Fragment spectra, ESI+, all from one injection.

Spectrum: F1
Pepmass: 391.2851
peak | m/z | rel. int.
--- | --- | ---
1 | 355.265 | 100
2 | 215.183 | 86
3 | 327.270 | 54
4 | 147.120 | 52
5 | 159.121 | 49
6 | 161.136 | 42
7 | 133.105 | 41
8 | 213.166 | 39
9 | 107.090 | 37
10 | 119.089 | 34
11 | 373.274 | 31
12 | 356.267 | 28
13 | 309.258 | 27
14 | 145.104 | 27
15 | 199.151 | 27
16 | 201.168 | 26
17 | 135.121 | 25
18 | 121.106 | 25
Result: Ion formula C24H39O4+; adduct and structure open. A better scan would help confirm this. Much of the strong signal is not assigned to this ion. tR 5.6 min.

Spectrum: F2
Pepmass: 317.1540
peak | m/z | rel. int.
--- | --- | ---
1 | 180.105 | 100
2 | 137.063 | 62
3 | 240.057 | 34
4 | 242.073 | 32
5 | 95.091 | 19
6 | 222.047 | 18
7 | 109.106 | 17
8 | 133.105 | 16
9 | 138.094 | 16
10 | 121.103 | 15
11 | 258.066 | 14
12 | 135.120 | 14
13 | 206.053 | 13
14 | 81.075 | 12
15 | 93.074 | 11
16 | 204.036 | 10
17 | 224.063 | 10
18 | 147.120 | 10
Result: No confident formula. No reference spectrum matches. tR 5.6 min.

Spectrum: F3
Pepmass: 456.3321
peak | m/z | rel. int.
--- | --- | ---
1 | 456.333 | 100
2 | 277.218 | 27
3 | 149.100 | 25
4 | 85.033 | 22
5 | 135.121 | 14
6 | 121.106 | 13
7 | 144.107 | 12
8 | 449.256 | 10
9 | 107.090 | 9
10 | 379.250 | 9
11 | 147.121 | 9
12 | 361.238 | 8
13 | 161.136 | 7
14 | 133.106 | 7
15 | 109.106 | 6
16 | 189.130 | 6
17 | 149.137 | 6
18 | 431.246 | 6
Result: A weak lead: CAR 18:2;O2, C25H45NO6, [M+H]+. tR 5.6 min.

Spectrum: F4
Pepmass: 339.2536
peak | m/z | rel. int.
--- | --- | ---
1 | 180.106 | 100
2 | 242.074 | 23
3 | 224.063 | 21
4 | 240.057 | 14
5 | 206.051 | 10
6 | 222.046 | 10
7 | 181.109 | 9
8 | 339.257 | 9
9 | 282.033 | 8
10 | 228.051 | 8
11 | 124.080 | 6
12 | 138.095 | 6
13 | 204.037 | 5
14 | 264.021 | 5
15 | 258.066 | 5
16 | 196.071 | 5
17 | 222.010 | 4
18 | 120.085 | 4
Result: Best ion formula, uncertain: C18H36NaO4+. This ion alone may not settle the call. Much of the strong signal is not assigned to this ion. tR 5.6 min.

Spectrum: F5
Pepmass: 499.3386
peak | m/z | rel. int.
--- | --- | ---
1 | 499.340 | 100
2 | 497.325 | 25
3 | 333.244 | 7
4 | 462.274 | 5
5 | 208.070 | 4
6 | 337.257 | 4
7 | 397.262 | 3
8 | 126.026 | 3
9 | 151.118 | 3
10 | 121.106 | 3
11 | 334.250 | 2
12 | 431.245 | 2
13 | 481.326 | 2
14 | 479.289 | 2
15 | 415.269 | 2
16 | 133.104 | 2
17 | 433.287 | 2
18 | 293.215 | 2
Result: Best ion formula, uncertain: C29H48NaO5+. A better scan would help confirm this. tR 5.6 min.

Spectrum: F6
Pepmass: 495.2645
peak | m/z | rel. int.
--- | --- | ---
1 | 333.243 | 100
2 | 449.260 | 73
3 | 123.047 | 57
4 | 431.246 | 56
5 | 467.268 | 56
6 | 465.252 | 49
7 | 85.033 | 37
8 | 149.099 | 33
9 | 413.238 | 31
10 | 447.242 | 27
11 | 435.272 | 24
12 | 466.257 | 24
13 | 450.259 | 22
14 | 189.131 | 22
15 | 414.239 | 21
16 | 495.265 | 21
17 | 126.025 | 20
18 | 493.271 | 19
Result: Precursor loses CH2O2 to 449.260. No confident formula. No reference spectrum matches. tR 5.6 min.

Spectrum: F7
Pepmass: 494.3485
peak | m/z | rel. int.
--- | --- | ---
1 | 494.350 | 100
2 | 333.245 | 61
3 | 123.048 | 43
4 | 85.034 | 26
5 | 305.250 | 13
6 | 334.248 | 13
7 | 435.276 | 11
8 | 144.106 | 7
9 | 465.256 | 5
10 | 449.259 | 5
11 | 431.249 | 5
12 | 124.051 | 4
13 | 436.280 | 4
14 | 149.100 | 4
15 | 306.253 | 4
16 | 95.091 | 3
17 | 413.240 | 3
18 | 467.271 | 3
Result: Best ion formula, uncertain: C28H48NO6+. A better scan would help confirm this. tR 5.7 min.

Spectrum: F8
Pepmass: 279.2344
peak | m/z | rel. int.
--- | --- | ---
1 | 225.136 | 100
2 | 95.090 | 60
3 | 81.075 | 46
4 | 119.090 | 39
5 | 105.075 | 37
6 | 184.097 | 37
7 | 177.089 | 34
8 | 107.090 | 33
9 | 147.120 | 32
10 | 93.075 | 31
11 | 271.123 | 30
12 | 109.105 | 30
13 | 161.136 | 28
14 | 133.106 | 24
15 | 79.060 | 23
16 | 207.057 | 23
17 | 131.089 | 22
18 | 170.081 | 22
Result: Best ion formula, uncertain: C18H31O2+. This ion alone may not settle the call. Much of the strong signal is not assigned to this ion. tR 5.7 min.

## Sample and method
Sample origin: Mus musculus
Instrument: impact
Treatment: Trypanosoma cruzi infection (CL+Luc)
Extract: 50% methanol
Material: feces
Health: Chagas disease (infected)
Time: day 90 post-infection
Method: LC-MS C18 positive ESI, maXis Impact
Latitude and longitude as deposited: 32.84 N, 117.26 W
Infection phase: post
